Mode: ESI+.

{"id": 1, "prec_mz": 140.0342, "productMz": [99.0765, 112.0748, 122.0244, 126.9699, 130.9622, 133.0693, 140.0342], "relInt": [3, 3, 23, 3, 3, 2, 100], "annotation": ["", "", "C6H4NO2+", "", "", "", "C6H6NO3+ (precursor)"]}
Result: Best ion formula, uncertain: C6H6NO3+. Estimated probability 0.81. Eluted at 32 s.
Ranked candidates for C6H5NO3 [M+H]+: 1,3-oxazepine-5-carboxylic acid, O=C(O)C1=CN=COC=C1 (0.11); 2-oxo-1H-pyridine-3-carboxylic acid, O=C(O)c1ccc[nH]c1=O (0.07); 6-hydroxynicotinate, O=C(O)c1ccc(=O)[nH]c1 (0.06); none of these (0.76)

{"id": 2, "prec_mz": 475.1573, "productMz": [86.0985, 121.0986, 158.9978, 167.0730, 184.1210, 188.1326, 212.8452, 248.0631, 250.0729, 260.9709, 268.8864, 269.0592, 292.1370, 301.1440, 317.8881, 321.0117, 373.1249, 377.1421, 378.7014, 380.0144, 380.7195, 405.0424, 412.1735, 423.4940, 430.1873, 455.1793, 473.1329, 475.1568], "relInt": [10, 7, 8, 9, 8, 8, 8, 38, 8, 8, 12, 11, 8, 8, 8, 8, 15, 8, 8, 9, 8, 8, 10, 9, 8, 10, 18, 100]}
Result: Best ion formula, uncertain: C22H28NaO10+. Eluted at 183 s.

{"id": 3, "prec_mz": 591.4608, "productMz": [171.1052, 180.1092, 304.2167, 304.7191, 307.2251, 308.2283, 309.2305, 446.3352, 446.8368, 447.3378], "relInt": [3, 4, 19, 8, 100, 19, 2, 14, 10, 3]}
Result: Best ion formula, uncertain: C34H64NaO6+. Estimated probability 0.70. Eluted at 306 s.

{"id": 4, "prec_mz": 279.1961, "productMz": [79.0551, 81.0702, 83.0490, 91.0530, 93.0701, 95.0862, 107.0830, 109.1020, 117.0686, 119.0859, 121.1024, 131.0866, 134.1028, 137.0594, 145.1029, 147.1214, 149.1366, 159.1162, 161.1322, 163.1478, 173.1386, 189.1698, 195.1015, 201.1703, 215.1761, 221.1534, 261.1783, 279.1958], "relInt": [15, 20, 13, 15, 20, 41, 19, 14, 10, 26, 23, 24, 10, 14, 12, 11, 11, 21, 20, 20, 16, 14, 9, 10, 24, 11, 15, 100], "annotation": ["C6H7+", "C6H9+", "C5H7O+", "C7H7+", "C7H9+", "C7H11+", "", "C8H13+", "", "C9H11+", "C9H13+", "C10H11+", "", "C8H9O2+", "C11H13+", "", "", "C12H15+", "C12H17+", "C12H19+", "", "", "C11H15O3+", "", "", "C14H21O2+", "", "C17H27O3+ (precursor)"]}
Result: Best ion formula, uncertain: C17H27O3+. Estimated probability 0.88. Eluted at 319 s.

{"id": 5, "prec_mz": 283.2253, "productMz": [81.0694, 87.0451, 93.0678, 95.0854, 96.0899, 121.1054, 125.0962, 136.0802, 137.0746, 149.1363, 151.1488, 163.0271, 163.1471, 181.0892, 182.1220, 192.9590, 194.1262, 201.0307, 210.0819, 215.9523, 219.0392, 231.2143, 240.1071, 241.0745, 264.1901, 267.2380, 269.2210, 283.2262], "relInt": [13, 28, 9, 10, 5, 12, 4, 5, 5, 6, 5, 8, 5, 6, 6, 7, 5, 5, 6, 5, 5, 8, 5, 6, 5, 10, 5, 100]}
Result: Best ion formula, uncertain: C17H31O3+. Another ion of the same compound would help confirm this. Eluted at 325 s.

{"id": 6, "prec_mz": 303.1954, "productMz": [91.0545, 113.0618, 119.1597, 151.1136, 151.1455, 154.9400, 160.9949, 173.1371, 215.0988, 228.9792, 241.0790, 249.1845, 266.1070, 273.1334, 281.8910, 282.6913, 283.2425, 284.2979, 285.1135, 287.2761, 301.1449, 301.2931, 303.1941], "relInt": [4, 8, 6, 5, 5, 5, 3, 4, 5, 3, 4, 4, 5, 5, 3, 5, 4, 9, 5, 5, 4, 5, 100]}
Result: Best ion formula, uncertain: C17H28NaO3+. Another ion of the same compound would help confirm this. Eluted at 356 s.

{"id": 7, "prec_mz": 677.5757, "productMz": [95.0870, 149.1327, 199.1419, 287.2679, 305.2892, 311.2513, 323.2890, 337.1068, 337.2754, 338.1075, 338.2761, 339.2727, 341.2596, 345.2127, 349.2657, 351.2527, 352.2566, 353.2683, 357.2328, 363.2916, 364.2962, 365.1375, 365.2958, 391.2466, 506.3980, 518.4156, 536.5486, 632.9631], "relInt": [3, 3, 4, 4, 3, 7, 3, 11, 74, 4, 13, 4, 4, 7, 4, 20, 4, 5, 3, 100, 33, 8, 4, 5, 4, 2, 3, 2], "annotation": ["", "", "", "", "", "", "", "", "C21H37O3+", "", "", "C24H35O+", "", "", "", "C21H35O4+", "", "C21H37O4+", "", "C23H39O3+", "", "", "", "", "", "", "", ""]}
Result: Best ion formula, uncertain: C42H77O6+. Estimated probability 0.52. Eluted at 394 s.

{"id": 8, "prec_mz": 431.2449, "productMz": [93.0687, 95.0869, 107.0873, 111.1160, 121.1041, 151.0745, 156.0926, 159.1182, 161.1337, 164.0931, 175.1480, 177.0976, 179.0213, 183.0643, 188.1556, 199.1140, 205.1251, 337.1565, 337.2140, 355.2680, 359.1448, 371.2286, 379.2607, 395.2503, 429.2967, 431.2422], "relInt": [6, 9, 11, 5, 9, 5, 4, 4, 4, 6, 3, 6, 5, 5, 3, 4, 4, 4, 3, 3, 5, 7, 7, 5, 7, 100], "annotation": ["", "C7H11+", "C8H11+", "C8H15+", "", "", "", "C12H15+", "C12H17+", "", "", "", "", "", "", "C14H15O+", "C13H17O2+", "", "C21H30NaO2+", "", "C18H24NaO6+", "", "", "", "", "C23H36NaO6+ (precursor)"]}
Result: Best ion formula, uncertain: C23H36NaO6+. This scan alone may not settle the call. Estimated probability 0.73. Eluted at 398 s.

{"id": 9, "prec_mz": 386.2946, "productMz": [79.0544, 81.0717, 83.0868, 93.0703, 95.0862, 97.1024, 107.0848, 109.1007, 119.0866, 121.1016, 123.1210, 135.1202, 137.1355, 147.1169, 149.1333, 161.1365, 175.1516, 177.1639, 189.1624, 209.1870, 231.2139, 232.2226, 249.2249, 250.2235, 291.2384, 309.2470, 310.2483, 351.2563], "relInt": [21, 33, 18, 52, 37, 16, 19, 10, 7, 41, 8, 39, 8, 9, 28, 15, 7, 9, 7, 10, 92, 15, 41, 7, 24, 100, 14, 43], "annotation": ["C6H7+", "C6H9+", "C6H11+", "C7H9+", "C7H11+", "C7H13+", "C8H11+", "C8H13+", "C9H11+", "C9H13+", "", "", "", "C11H15+", "C11H17+", "", "", "C13H21+", "", "", "", "", "C17H29O+", "", "", "C19H33O3+", "", "C21H35O4+"]}
Result: Best ion formula, uncertain: C21H40NO5+. Another ion of the same compound would help confirm this. Estimated probability 0.53. Eluted at 399 s.

{"id": 10, "prec_mz": 261.2611, "productMz": [79.0551, 81.0706, 93.0704, 94.0757, 95.0872, 97.1019, 105.0483, 105.0726, 107.0871, 108.0894, 109.1035, 121.1031, 123.1181, 135.1187, 137.1320, 149.0161, 149.1324, 150.1419, 163.0622, 163.1541, 164.1580, 173.1297, 204.1189, 207.1348, 208.1543, 225.1458, 245.2264, 261.2620], "relInt": [21, 13, 36, 14, 9, 7, 6, 4, 21, 9, 20, 55, 4, 24, 4, 6, 15, 6, 4, 7, 5, 4, 5, 7, 5, 8, 7, 100], "annotation": ["C6H7+", "C6H9+", "C7H9+", "", "C7H11+", "C7H13+", "", "", "C8H11+", "", "C8H13+", "C9H13+", "C9H15+", "C10H15+", "C10H17+", "", "C11H17+", "", "", "", "", "", "", "", "", "", "C18H29+", "C19H33+ (precursor)"]}
Result: Best ion formula, uncertain: C19H33+. This scan alone may not settle the call. Estimated probability 0.62. Eluted at 431 s.

{"id": 11, "prec_mz": 435.2786, "productMz": [79.0555, 83.0847, 93.0726, 95.0879, 107.0860, 121.1033, 135.1194, 137.0250, 151.0485, 157.0954, 166.0885, 231.0617, 233.2321, 293.2441, 315.1654, 316.2523, 345.2442, 351.1914, 365.3076, 375.2579, 376.2533, 377.2606, 389.1224, 394.1672, 433.2632, 433.3357, 433.4232, 435.2779], "relInt": [2, 1, 3, 1, 3, 1, 1, 1, 1, 1, 1, 1, 1, 2, 1, 1, 1, 1, 1, 12, 2, 1, 1, 1, 1, 7, 1, 100], "annotation": ["C6H7+", "C6H11+", "", "C7H11+", "C8H11+", "C9H13+", "C10H15+", "C7H5O3+", "", "", "", "", "", "C17H34NaO2+", "", "", "", "", "", "C23H35O4+", "", "", "", "", "", "", "", "C23H40NaO6+ (precursor)"]}
Result: Best ion formula, uncertain: C23H40NaO6+. This scan alone may not settle the call. Estimated probability 0.53. Eluted at 457 s.

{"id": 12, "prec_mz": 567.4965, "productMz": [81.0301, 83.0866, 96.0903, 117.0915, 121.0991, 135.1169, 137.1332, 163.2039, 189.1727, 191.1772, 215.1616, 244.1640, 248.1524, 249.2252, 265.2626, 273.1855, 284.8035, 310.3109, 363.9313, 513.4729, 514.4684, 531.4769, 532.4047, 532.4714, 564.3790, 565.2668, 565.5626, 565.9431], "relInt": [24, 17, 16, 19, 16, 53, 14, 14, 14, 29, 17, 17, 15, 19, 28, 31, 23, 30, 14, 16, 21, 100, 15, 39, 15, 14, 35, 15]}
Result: Best ion formula, uncertain: C35H67O5+. Some main peaks are unassigned, so the spectrum may be mixed. Eluted at 517 s.

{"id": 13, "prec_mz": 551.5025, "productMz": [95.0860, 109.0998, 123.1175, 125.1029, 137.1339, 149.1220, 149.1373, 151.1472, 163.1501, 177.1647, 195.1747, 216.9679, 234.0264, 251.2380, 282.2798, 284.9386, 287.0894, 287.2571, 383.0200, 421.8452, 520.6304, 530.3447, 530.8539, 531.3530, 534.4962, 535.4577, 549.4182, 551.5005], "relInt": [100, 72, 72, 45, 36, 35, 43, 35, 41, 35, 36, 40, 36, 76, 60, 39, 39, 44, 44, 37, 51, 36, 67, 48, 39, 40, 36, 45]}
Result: Best ion formula, uncertain: C35H67O4+. Eluted at 530 s.

{"id": 14, "prec_mz": 569.5146, "productMz": [81.0683, 90.9777, 95.0857, 109.1022, 121.0992, 123.1172, 135.1148, 147.0122, 149.1340, 163.1484, 177.1776, 226.9533, 233.2245, 251.2351, 265.2491, 266.2519, 269.2463, 270.2708, 282.2768, 283.2798, 310.3138, 311.3112, 328.3450, 515.4832, 533.4899, 534.5046, 551.5155, 566.5684], "relInt": [19, 9, 73, 29, 10, 19, 30, 11, 18, 12, 9, 13, 11, 18, 22, 12, 22, 10, 22, 28, 30, 26, 9, 40, 100, 60, 11, 61], "annotation": ["", "", "C7H11+", "C8H13+", "", "C9H15+", "", "", "C11H17+", "C12H19+", "", "", "", "", "", "", "C17H33O2+", "", "", "", "", "", "", "C35H63O2+", "C35H65O3+", "", "", ""]}
Result: Best ion formula, uncertain: C35H69O5+. Estimated probability 0.85. Eluted at 530 s.

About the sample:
Species: Homo sapiens
Acquired on: impact
Study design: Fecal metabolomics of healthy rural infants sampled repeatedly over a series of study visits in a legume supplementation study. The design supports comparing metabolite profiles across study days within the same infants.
Sample metadata: clinical group: healthy; time: day 0; method: C18 reverse phase, ESI positive, Maxis Impact HD; extract: ethanol-water (9:1); material: feces
Data set: Malawi Legume Study
